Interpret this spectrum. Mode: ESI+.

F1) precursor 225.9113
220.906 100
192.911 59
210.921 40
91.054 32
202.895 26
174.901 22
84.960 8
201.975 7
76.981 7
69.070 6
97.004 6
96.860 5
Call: Reads as inorganic or metal-containing ion. Confidence 0.80. Eluted at 434 s.

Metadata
Sample origin: Mus musculus
Mass spectrometer: Q Exactive
Preparation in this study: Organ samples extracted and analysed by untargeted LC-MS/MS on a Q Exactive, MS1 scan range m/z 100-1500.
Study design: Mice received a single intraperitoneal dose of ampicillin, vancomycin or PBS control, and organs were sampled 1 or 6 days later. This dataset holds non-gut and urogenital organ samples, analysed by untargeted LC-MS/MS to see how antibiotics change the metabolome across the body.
This injection: material: blood; sex: female
Study: ABX 3D Mouse Plates 22-28
Accession: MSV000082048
